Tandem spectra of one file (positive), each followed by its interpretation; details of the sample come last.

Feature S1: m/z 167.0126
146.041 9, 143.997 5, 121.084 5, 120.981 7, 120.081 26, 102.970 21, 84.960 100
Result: Probably not a sample metabolite as such: calcium adduct ion, CaC5H7N2O2+. Confidence 0.86. RT = 0.6 min

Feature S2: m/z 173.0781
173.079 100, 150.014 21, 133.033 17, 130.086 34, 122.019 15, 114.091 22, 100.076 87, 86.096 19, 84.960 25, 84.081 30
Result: By mass alone: 100.076 C5H10NO+. RT = 0.7 min

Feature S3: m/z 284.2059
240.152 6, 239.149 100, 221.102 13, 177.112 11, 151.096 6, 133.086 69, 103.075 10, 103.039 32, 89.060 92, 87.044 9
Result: Neutral losses: C2H7N to 239.149. C12H30NO6+; most likely C12H26O6 as [M+NH4]+. No structure assigned. Confidence 0.89. RT = 0.6 min

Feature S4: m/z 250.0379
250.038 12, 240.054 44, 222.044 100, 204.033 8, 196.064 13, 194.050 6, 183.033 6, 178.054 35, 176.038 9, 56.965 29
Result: Probably not a sample metabolite as such: calcium adduct ion, CaC10H12NO4+. Confidence 0.94. RT = 0.5 min

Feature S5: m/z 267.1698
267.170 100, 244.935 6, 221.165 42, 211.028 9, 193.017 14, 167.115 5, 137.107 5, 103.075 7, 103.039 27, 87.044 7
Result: Neutral losses: CH2O2 to 221.165. C14H23N2O3+; most likely C14H22N2O3 as [M+H]+. No structure assigned. Confidence 0.83. RT = 0.7 min

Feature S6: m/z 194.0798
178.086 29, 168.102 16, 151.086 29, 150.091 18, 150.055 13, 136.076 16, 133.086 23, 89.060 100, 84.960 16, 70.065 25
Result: Neutral losses: CO2 to 150.091. Tentative composition C10H12NO3+. A better scan would help confirm this. Confidence 0.69. RT = 0.7 min

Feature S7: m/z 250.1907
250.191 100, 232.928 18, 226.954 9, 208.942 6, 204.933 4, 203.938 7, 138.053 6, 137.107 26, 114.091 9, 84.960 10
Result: Tentative composition C14H24N3O+. A better scan would help confirm this. RT = 0.8 min

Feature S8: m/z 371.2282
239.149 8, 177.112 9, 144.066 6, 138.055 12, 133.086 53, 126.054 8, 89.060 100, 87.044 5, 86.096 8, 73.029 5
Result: [M+H]+ of C16H34O9, probably Octaethylene glycol, OCCOCCOCCOCCOCCOCCOCCOCCO. Likely class: Organooxygen compounds. Confidence 0.87. RT = 0.7 min.
Possible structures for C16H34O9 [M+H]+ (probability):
- Octaethylene glycol, OCCOCCOCCOCCOCCOCCOCCOCCO (87%)
- none of these (13%)

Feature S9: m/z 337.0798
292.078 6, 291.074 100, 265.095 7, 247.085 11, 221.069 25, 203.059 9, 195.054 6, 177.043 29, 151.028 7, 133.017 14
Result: Reads as metal adduct ion. Confidence 0.57. RT = 0.5 min

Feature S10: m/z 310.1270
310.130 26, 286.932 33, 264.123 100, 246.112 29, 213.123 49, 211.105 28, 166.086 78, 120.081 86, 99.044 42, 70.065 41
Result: Neutral losses: CH2O2 to 264.123, CH2O2 + H2O to 246.112. Tentative composition C15H20NO6+. Likely class: Carboxylic acids and derivatives. Confidence 0.85. RT = 0.6 min

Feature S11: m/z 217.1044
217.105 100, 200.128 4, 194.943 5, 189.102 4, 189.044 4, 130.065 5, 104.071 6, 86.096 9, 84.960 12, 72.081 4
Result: Reads as inorganic or metal-containing ion. A better scan would help confirm this. Confidence 0.78. RT = 0.8 min

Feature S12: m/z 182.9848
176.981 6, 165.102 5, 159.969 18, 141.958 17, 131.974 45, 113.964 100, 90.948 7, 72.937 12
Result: Reads as inorganic or metal-containing ion. Confidence 0.80. RT = 0.6 min

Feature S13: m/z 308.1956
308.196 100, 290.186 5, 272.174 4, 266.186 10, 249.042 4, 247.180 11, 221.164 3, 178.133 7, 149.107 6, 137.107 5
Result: Neutral losses: H2O to 290.186, 2 H2O to 272.174, C2H2O to 266.186. C16H26N3O3+; most likely C16H25N3O3 as [M+H]+. No structure assigned. A better scan would help confirm this. Confidence 0.80. RT = 0.7 min.
Possible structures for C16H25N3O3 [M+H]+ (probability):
- CC(=O)NCCCCCNC(=O)C(N)Cc1ccc(O)cc1 (in silico) (10%)
- none of these (90%)

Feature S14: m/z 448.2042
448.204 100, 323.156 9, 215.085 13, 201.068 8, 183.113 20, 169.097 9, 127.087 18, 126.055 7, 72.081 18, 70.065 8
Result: By mass alone: 169.097 C8H13N2O2+, 127.087 C6H11N2O+, 72.081 C4H10N+. Tentative formulas, best first: C26H30N3O2S+, score 0.83. If right, neutral C26H29N3O2S, [M+H]+. RT = 0.7 min

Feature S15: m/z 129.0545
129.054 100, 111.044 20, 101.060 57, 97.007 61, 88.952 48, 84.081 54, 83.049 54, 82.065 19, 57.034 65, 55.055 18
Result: Neutral losses: H2O to 111.044, CO to 101.060, CH2O2 to 83.049, C2H2O3 to 55.055. By mass alone: 101.060 C5H9O2+, 83.049 C5H7O+, 57.034 C3H5O+. RT = 0.6 min

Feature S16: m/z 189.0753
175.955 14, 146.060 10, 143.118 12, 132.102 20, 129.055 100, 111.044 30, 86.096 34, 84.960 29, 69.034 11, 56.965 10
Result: Neutral losses: C2H4O2 to 129.055. By mass alone: 129.055 C6H9O3+, 111.044 C6H7O2+, 69.034 C4H5O+. RT = 0.8 min

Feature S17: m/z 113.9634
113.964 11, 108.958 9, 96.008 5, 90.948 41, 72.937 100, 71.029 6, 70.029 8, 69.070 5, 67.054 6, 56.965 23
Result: Probably not a sample metabolite as such: iron adduct ion, FeC2H4NO+. Confidence 0.97. RT = 0.7 min

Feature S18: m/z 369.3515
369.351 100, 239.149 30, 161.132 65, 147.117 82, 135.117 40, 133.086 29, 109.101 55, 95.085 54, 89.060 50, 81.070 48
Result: [M+H-2H2O]+ of C27H48O2; a weak lead is 5-beta-cholestan-3-beta,6-beta-diol, CC(C)CCCC(C)C1CCC2C3CC(O)C4CC(O)CCC4(C)C3CCC12C or something close to it. Confidence 0.66. RT = 0.8 min

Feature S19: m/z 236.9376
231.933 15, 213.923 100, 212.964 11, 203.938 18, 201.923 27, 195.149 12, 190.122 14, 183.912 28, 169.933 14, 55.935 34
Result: Reads as inorganic or metal-containing ion. Confidence 0.80. RT = 0.8 min

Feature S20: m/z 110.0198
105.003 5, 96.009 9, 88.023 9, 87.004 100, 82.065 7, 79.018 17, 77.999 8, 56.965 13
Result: Probably not a sample metabolite as such: magnesium adduct ion, MgC2H4N3O+. A better scan would help confirm this. Confidence 0.89. RT = 0.6 min

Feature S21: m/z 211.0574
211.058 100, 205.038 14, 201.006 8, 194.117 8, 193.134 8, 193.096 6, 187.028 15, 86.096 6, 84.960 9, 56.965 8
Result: Not annotated. RT = 0.7 min

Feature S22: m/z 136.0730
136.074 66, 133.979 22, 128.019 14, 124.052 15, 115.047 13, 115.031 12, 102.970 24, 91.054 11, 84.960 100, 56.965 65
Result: Composition C6H11NNaO+; not identified further. Another ion of the same compound would help confirm this. Much of the strong signal is not assigned to this ion. RT = 0.8 min

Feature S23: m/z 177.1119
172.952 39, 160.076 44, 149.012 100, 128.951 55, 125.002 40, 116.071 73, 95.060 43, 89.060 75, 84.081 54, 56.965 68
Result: Possibly a dimer of the ion at 89.060. By mass alone: 116.071 C5H10NO2+, 89.060 C4H9O2+, 84.081 C5H10N+. Possible markers: 89.060 (polyethylene glycol unit), 84.081 (lysine or pipecolate immonium). RT = 0.6 min

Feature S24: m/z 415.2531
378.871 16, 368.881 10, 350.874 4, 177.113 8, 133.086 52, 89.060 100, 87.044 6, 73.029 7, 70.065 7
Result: Likely Nonaethylene glycol, OCCOCCOCCOCCOCCOCCOCCOCCOCCO or a close isomer (C18H38O10, [M+H]+). Confidence 0.78. RT = 0.8 min.
Possible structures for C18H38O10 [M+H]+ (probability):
- Nonaethylene glycol, OCCOCCOCCOCCOCCOCCOCCOCCOCCO (42%)
- none of these (58%)

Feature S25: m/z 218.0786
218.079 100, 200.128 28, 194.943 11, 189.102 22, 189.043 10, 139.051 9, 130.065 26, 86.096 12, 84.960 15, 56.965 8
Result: Tentative composition C10H13NNaO3+. Another ion of the same compound would help confirm this. RT = 0.8 min

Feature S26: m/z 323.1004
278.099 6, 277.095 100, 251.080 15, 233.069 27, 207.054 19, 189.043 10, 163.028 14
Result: Reads as metal adduct ion. Confidence 0.51. RT = 0.6 min

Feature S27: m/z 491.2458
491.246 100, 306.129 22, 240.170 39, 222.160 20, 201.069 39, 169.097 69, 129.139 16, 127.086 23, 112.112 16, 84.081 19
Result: By mass alone: 169.097 C8H13N2O2+, 127.086 C6H11N2O+, 84.081 C5H10N+. Possible markers: 84.081 (lysine or pipecolate immonium). RT = 0.7 min

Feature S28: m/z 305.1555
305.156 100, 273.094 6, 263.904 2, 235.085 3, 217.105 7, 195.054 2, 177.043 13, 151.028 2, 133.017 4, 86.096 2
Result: By mass alone: 86.096 C5H12N+. Possible markers: 86.096 (leucine or isoleucine immonium). RT = 0.7 min

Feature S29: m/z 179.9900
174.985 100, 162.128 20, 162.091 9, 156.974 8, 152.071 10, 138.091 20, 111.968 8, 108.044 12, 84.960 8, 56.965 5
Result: Reads as inorganic or metal-containing ion. A better scan would help confirm this. Confidence 0.78. RT = 0.7 min

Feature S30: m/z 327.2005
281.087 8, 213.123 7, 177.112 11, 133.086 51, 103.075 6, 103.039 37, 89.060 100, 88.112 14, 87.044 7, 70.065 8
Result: [M+H]+ of C14H30O8, probably heptaethylene glycol, OCCOCCOCCOCCOCCOCCOCCO. Confidence 0.89. RT = 0.7 min.
Possible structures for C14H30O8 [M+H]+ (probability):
- heptaethylene glycol, OCCOCCOCCOCCOCCOCCOCCO (89%)
- none of these (11%)

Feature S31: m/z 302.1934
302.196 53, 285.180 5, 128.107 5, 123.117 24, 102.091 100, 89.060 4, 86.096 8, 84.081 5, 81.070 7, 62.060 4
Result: By mass alone: 123.117 C9H15+, 102.091 C5H12NO+, 86.096 C5H12N+. RT = 0.9 min

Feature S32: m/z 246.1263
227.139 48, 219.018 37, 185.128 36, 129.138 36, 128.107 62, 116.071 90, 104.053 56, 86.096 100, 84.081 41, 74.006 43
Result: By mass alone: 128.107 C7H14NO+, 116.071 C5H10NO2+, 86.096 C5H12N+. Possible markers: 86.096 (leucine or isoleucine immonium). Tentative formulas, best first: C10H20N3O2S+, score 0.14. RT = 0.8 min

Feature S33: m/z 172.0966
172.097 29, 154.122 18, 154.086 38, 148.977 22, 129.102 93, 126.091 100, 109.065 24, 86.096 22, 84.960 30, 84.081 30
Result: Neutral losses: H2O to 154.086, CH2O2 to 126.091, C3H2O3 to 86.096. C8H14NO3+; most likely C8H13NO3 as [M+H]+. No structure assigned. Confidence 0.73. RT = 0.6 min

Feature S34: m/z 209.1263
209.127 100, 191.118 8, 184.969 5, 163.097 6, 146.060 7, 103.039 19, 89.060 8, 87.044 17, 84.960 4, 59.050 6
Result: Tentative composition C9H18N2NaO2+. Confidence 0.59. RT = 0.6 min

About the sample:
Organism: Homo sapiens
Acquired on: Q Exactive
Study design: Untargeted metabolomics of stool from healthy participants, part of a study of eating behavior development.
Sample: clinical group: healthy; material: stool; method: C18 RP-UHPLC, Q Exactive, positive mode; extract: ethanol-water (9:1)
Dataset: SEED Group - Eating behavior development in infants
